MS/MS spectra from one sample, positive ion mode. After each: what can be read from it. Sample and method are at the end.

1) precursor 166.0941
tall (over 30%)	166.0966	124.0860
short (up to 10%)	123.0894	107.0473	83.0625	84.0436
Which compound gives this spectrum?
By mass alone: 124.0860 C6H10N3+, 84.0436 C4H6NO+. Formula: undetermined. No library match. tR 507 s.

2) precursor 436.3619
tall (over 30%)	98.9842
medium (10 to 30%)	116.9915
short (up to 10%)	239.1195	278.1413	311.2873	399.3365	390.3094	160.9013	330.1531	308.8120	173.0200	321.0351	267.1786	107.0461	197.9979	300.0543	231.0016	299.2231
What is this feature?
Tentative composition C24H52O4P+. What was isolated is the M+1 isotope of that ion. (p = 0.62). tR 507 s.

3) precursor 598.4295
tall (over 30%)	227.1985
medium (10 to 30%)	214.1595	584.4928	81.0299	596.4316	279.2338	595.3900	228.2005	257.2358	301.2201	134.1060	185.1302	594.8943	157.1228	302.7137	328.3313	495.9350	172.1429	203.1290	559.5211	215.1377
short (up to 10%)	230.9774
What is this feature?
By mass alone: 157.1228 C9H17O2+. Formula: undetermined. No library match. tR 512 s.

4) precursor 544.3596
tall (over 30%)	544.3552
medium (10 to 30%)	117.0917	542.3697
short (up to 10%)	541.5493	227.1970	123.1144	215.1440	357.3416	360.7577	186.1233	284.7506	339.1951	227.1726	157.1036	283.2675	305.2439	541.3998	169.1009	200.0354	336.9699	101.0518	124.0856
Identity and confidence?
By mass alone: 169.1009 C13H13+, 117.0917 C6H13O2+. Formula: undetermined. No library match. tR 519 s.

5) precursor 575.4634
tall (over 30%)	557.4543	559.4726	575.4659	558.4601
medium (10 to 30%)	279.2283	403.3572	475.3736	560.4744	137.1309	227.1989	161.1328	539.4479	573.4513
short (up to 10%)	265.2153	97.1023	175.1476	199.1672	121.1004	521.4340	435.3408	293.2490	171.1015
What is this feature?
Tentative composition C36H63O5+. tR 520 s.

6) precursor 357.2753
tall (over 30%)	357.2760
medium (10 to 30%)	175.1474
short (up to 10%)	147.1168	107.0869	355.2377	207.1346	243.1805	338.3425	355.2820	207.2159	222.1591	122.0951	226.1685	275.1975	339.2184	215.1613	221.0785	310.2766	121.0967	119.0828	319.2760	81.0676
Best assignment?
By mass alone: 147.1168 C11H15+, 121.0967 C4H13N2O2+. Formula: undetermined. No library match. tR 534 s.

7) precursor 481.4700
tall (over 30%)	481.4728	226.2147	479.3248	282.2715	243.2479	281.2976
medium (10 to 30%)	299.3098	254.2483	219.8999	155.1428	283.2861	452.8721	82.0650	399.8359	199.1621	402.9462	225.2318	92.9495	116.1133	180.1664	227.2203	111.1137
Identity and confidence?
By mass alone: 82.0650 C5H8N+. Formula: undetermined. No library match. tR 544 s.

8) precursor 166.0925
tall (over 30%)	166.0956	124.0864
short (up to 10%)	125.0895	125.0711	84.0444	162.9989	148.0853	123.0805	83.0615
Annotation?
Formula: undetermined. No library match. tR 549 s.

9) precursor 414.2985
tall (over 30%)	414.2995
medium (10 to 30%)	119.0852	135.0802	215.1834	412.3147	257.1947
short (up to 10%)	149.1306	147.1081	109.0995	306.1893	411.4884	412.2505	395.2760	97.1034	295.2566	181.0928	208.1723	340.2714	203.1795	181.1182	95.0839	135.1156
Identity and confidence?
Composition C26H40NO3+; not identified further. A better scan would help confirm this. tR 559 s.

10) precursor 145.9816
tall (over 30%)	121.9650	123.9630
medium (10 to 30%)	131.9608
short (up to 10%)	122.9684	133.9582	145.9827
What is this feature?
Reads as inorganic or metal-containing ion. (p = 0.80). tR 600 s.

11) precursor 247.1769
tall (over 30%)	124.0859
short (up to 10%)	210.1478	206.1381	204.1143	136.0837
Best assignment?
Tentative formulas, best first: C10H23N4O3+ (88% of fragment height). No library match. tR 611 s.

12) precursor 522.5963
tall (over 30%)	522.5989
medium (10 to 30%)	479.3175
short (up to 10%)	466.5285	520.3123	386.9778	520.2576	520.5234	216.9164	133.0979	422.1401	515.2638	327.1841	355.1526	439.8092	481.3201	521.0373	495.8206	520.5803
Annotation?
Tentative composition C36H76N+. A better scan would help confirm this. tR 624 s.

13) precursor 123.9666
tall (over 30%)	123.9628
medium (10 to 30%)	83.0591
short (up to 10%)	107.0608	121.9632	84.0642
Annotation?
Reads as inorganic or metal-containing ion. A better scan would help confirm this. (p = 0.64). tR 625 s.

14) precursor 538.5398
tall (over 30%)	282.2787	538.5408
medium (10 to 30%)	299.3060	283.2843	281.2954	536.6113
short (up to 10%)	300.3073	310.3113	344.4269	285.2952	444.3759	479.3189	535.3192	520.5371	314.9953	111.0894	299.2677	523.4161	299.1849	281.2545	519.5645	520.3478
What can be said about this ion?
Tentative composition C34H69N2O2+. What was isolated is the M+1 isotope of that ion. (p = 0.80). tR 630 s.

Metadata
Organism or sample type: Homo sapiens
MS platform: maXis impact HD
Method: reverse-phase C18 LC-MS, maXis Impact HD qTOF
Extract: 90% ethanol-water
Material: stool (fecal swab)
Dataset: American Gut Phase 1 - Metabolomics
